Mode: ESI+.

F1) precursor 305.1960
83.086 40 C6H11+
89.060 33 C4H9O2+
97.101 53 C7H13+
111.044 58 C6H7O2+ loss of C9H22O4
111.117 38 C8H15+ loss of C7H14O6
115.076 39 C6H11O2+ loss of C9H18O4
135.117 88 C10H15+ loss of C5H14O6
153.128 77 C10H17O+ loss of C5H12O5
155.070 54 C8H11O3+ loss of C7H18O3
187.097 100 C9H15O4+ loss of C6H14O2
Assignment: Tentative composition C15H29O6+. Retention 9.3 min.

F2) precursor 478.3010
81.070 32 C6H9+
107.086 41 C8H11+
109.101 28 C8H13+
111.044 27 C6H7O2+
119.086 28 C9H11+
133.101 34 C10H13+
145.101 28 C11H13+
189.164 29 C14H21+
215.128 100 C11H19O4+
443.252 37
Assignment: C23H44NO9+; most likely C23H40O9 as [M+NH4]+. No structure assigned. This scan alone may not settle the call. Retention 9.1 min.

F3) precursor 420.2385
325.180 28 C21H25O3+ loss of C2H9NO3
339.196 29 C22H27O3+ loss of CH7NO3
341.175 28 C21H25O4+ loss of C2H9NO2
343.191 27 C21H27O4+ loss of C2H7NO2
353.176 32 C22H25O4+ loss of CH9NO2
357.207 37 C22H29O4+ loss of CH5NO2
367.191 25 C23H27O4+ loss of 2 H2O + NH3
371.188 43
385.203 76
403.216 100
Assignment: C23H34NO6+; most likely C23H30O6 as [M+NH4]+. No structure assigned. Retention 8.2 min.

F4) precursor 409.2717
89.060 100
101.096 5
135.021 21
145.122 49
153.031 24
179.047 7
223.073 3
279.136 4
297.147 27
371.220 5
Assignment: Tentative formulas, best first: C20H42O6P+ (96% of fragment height); C25H38NaO3+ (96% of fragment height). If right, neutral C20H41O6P, [M+H]+. Assuming C20H42O6P+: assigned ions: 297.147 C12H26O6P+, 279.136 C12H24O5P+, 179.047 C6H12O4P+, 153.031 C4H10O4P+, 145.122 C8H17O2+, 135.021 C4H8O3P+, 101.096 C6H13O+, 89.060 C4H9O2+. Retention 10.2 min.

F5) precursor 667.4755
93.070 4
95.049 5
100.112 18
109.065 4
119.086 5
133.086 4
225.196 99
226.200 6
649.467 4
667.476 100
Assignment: By mass alone: 119.086 C9H11+, 100.112 C6H14N+. Retention 8.4 min.

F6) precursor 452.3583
89.060 72 C4H9O2+
117.055 42 C5H9O3+
133.086 40 C6H13O3+
135.117 17 C10H15+
153.128 23 C10H17O+
163.148 22 C12H19+
181.159 17 C12H21O+
195.123 100 C8H19O5+
223.118 14 C9H19O6+
225.185 13 C14H25O2+
Assignment: C23H50NO7+; most likely C23H46O7 as [M+NH4]+. No structure assigned. Retention 10.3 min.

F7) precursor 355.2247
81.070 35 C6H9+
83.086 37 C6H11+
95.086 52 C7H11+
98.984 28 H4O4P+
109.101 100 C8H13+
121.101 31 C9H13+
123.117 31 C9H15+
151.148 38 C11H19+
199.073 64 C6H16O5P+ loss of C10H20O
355.227 38 C16H36O6P+ precursor
Assignment: C16H36O6P+; most likely C16H35O6P as [M+H]+. No structure assigned. This scan alone may not settle the call. Retention 10.3 min.
Structure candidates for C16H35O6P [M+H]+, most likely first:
CCCCOCCOP(=O)(OCCCC)OCCOCCCC (in silico): 17%
none of these: 83%

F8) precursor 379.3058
81.070 19 C6H9+
83.086 100 C6H11+
89.060 48 C4H9O2+
95.086 17 C7H11+
97.101 39 C7H13+
107.070 17 C4H11O3+
107.086 12 C8H11+
157.101 10 C12H13+
301.180 10
361.202 13
Assignment: Tentative composition C20H43O6+. Retention 8.5 min.

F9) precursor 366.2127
83.086 16 C6H11+
111.081 17 C7H11O+
117.055 9 C5H9O3+
135.117 16 C10H15+
143.107 21 C8H15O2+
153.128 16 C10H17O+
183.102 21 C10H15O3+ loss of C6H17NO5
215.128 100 C11H19O4+ loss of C5H13NO4
215.163 34
349.165 9
Assignment: C16H32NO8+; most likely C16H28O8 as [M+NH4]+. No structure assigned. Retention 8.2 min.

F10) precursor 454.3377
81.070 21 C6H9+
83.086 25 C6H11+
89.060 100 C4H9O2+
97.101 30 C7H13+
107.086 22 C8H11+
133.086 77 C6H13O3+
135.117 47 C10H15+
153.128 64 C10H17O+
185.154 20 C11H21O2+
239.149 91 C10H23O6+
Assignment: C22H48NO8+; most likely C22H44O8 as [M+NH4]+. No structure assigned. Retention 9.3 min.

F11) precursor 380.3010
83.086 19 C6H11+
89.060 55 C4H9O2+
95.086 15 C7H11+
97.101 20 C7H13+
107.086 15 C8H11+
109.101 13 C8H13+
135.117 48 C10H15+
151.097 100 C6H15O4+
153.128 75 C10H17O+
185.154 39 C11H21O2+ loss of C8H21NO4
Assignment: C19H42NO6+; most likely C19H38O6 as [M+NH4]+. No structure assigned. Retention 9.7 min.

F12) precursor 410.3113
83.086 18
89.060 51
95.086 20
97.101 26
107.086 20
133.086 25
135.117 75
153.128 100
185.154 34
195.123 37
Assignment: Tentative formulas, best first: C20H44NO7+ (91% of fragment height). If right, neutral C20H40O7, [M+NH4]+. Assuming C20H44NO7+: fragment formulas: 195.123 C8H19O5+, 185.154 C11H21O2+, 153.128 C10H17O+, 135.117 C10H15+, 133.086 C6H13O3+, 107.086 C8H11+, 97.101 C7H13+, 95.086 C7H11+, 89.060 C4H9O2+, 83.086 C6H11+. Retention 9.3 min.

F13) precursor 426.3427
83.086 25 C6H11+
89.060 18 C4H9O2+
97.101 22 C7H13+
101.060 100 C5H9O2+
125.096 27 C8H13O+
133.086 7 C6H13O3+
157.123 35 C9H17O2+
169.123 7 C10H17O2+
377.158 6
391.176 7
Assignment: Tentative composition C21H48NO7+. The call may need more than this one scan. Retention 7.9 min.
Structure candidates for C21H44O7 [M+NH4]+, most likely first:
CCCCCCCCCOCCOCCOCCOCCOCCOCCO: 14%
none of these: 86%

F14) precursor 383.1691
81.070 7 C6H9+
93.070 6 C7H9+
95.086 6 C7H11+
101.060 8 C5H9O2+
115.058 15
119.086 6 C9H11+
302.184 6
348.190 12
366.202 8
383.170 100 C17H28NaO8+ precursor
Assignment: Tentative composition C17H28NaO8+. Another ion of the same compound would help confirm this. Retention 8.0 min.

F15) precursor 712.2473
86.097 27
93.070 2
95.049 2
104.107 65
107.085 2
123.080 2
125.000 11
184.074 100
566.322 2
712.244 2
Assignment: By mass alone: 104.107 C5H14NO+, 86.097 C5H12N+. Retention 9.3 min.

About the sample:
Source given for the study: Ocean Environmental Samples
MS platform: Q Exactive
Study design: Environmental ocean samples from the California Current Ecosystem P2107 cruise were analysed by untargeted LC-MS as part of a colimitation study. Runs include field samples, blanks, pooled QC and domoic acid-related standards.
Method: Q Exactive
Data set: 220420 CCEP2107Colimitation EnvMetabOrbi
Keywords: Ocean
